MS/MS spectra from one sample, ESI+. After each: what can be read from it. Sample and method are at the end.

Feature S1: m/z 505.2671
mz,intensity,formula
95.084,24,C7H11+
109.065,10,C7H9O+
109.099,14,
129.100,11,
133.099,16,C10H13+
134.099,7,
135.054,8,
135.117,17,C10H15+
146.050,9,
147.083,8,
148.994,11,
151.107,9,
151.147,15,C11H19+
160.117,9,
175.146,15,C13H19+
176.150,15,
193.160,17,
194.151,8,
195.161,9,
211.168,100,C13H23O2+
212.171,22,
213.173,15,
217.083,8,C13H13O3+
239.138,9,
260.081,9,
267.160,18,C15H23O4+
305.029,8,
320.103,14,
354.110,8,
360.103,8,
373.220,20,C19H33O7+ (C5H8O4 lost)
398.105,10,
428.145,8,
443.183,9,
459.231,8,
503.157,11,
Annotation?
C24H41O11+; most likely C24H40O11 as [M+H]+. No structure assigned. Likely class: Fatty Acyls. Elutes at 3.0 min.

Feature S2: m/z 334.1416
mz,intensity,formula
101.037,8,C8H5+
115.053,15,C9H7+
118.063,17,C8H8N+
118.985,8,
122.035,11,
123.041,7,
136.047,7,
137.059,63,C8H9O2+ (C8H11N3O3 lost)
138.063,22,
142.066,8,C10H8N+ (C6H12N2O5 lost)
144.073,12,
146.056,23,
147.068,7,
149.058,19,C9H9O2+ (C7H11N3O3 lost)
151.037,11,
152.038,7,
158.081,7,C7H12NO3+ (C9H8N2O2 lost)
159.087,11,
161.057,7,C5H9N2O4+ (C11H11NO lost)
167.069,34,C9H11O3+ (C7H9N3O2 lost)
168.073,11,
169.059,8,C7H9N2O3+ (C9H11NO2 lost)
183.085,8,
185.068,8,
188.070,100,C11H10NO2+ (C5H10N2O3 lost)
189.073,11,
197.063,12,
205.097,32,C11H13N2O2+ (C5H7NO3 lost)
206.097,13,C15H12N+ (CH8N2O5 lost)
271.096,14,
272.102,10,C14H14N3O3+ (C2H6O2 lost)
283.147,8,
287.142,8,
303.118,10,
317.119,8,
334.138,28,precursor
Best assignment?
[M+H]+ of C16H19N3O5; a weak lead is Golotimod, NC(CCC(=O)NC(Cc1c[nH]c2ccccc12)C(=O)O)C(=O)O or something close to it. Elutes at 2.3 min.
Chance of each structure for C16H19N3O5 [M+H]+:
- Golotimod, NC(CCC(=O)NC(Cc1c[nH]c2ccccc12)C(=O)O)C(=O)O: 26%
- O=C(CCCC(=O)NC(Cc1c[nH]c2ccccc12)C(=O)O)NO: 3%
- other: 71%

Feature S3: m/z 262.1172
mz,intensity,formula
102.925,30,
115.053,39,C9H7+ (C4H9N3O3 lost)
118.063,59,C8H8N+ (C5H8N2O3 lost)
119.068,38,
120.081,32,C8H10N+ (C5H6N2O3 lost)
132.082,19,C9H10N+ (C4H6N2O3 lost)
143.995,55,
146.059,30,C9H8NO+ (C4H8N2O2 lost)
159.098,26,
172.084,28,
178.044,33,
187.086,33,C11H11N2O+ (C2H5NO2 lost)
188.072,100,
192.068,33,
196.048,38,C11H6N3O+ (C2H10O2 lost)
202.048,28,C11H8NO3+ (C2H8N2 lost)
202.115,28,
205.046,30,
205.095,39,C11H13N2O2+ (C2H3NO lost)
206.097,29,
216.117,25,
244.104,29,C13H14N3O2+ (H2O lost)
What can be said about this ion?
Best ion formula, uncertain: C13H16N3O3+. Elutes at 1.9 min.

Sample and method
Organism or sample type: Homo sapiens
Acquired on: maXis
Preparation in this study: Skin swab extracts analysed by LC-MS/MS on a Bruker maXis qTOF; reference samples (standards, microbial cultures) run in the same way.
Sample metadata: material: skin swab
Title: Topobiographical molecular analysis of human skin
